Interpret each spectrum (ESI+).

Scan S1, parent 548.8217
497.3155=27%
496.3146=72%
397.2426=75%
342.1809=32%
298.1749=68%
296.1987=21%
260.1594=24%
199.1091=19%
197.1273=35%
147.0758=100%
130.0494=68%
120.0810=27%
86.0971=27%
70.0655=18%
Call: Low-mass fragments fit 147.0758 C5H11N2O3+, 130.0494 C5H8NO3+, 70.0655 C4H8N+. Retention time: 280 s.

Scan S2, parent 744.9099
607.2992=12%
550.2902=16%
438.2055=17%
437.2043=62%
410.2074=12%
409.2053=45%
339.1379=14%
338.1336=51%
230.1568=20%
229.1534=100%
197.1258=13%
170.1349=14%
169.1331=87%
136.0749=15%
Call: Low-mass fragments fit 169.1331 C9H17N2O+. Retention time: 289 s.

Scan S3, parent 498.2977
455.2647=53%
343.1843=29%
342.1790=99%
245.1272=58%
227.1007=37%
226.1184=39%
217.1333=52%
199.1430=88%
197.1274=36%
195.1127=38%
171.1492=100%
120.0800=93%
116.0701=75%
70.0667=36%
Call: Low-mass fragments fit 171.1492 C9H19N2O+, 116.0701 C5H10NO2+. Retention time: 279 s.

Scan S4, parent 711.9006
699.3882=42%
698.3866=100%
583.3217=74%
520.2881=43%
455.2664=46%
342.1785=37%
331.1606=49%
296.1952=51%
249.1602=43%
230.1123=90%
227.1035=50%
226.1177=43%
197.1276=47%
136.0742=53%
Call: No annotation. Retention time: 282 s.

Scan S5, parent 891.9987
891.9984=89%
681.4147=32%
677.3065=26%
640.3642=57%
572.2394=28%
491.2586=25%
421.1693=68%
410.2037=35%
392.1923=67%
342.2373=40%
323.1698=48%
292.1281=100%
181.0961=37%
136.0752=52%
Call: Low-mass fragments fit 136.0752 C8H10NO+. Retention time: 288 s.

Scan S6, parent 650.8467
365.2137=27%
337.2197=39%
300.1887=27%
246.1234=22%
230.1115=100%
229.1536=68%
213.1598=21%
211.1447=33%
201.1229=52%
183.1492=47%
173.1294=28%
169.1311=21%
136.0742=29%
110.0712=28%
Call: Low-mass fragments fit 110.0712 C5H8N3+. Retention time: 276 s.

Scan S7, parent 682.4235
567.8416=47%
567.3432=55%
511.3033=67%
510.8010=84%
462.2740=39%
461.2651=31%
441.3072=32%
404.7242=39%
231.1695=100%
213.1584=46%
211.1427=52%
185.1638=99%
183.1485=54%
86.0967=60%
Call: Low-mass fragments fit 86.0967 C5H12N+. Retention time: 285 s.

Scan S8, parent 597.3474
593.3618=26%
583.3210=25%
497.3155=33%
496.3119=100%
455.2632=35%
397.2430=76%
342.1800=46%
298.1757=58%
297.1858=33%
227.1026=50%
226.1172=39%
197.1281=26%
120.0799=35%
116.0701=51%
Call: Low-mass fragments fit 116.0701 C5H10NO2+. Retention time: 282 s.

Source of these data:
Source given for the study: food metagenome
Acquired on: maXis
This injection: extract: ethanol-water (19:1); method: C18 reverse phase UHPLC, ESI positive, Bruker maXis impact HD; material: Cheese_cow_semi_hard_or_soft; setting: solid material, frozen
Dataset: GFOP - Food - Beverage - Data set 1
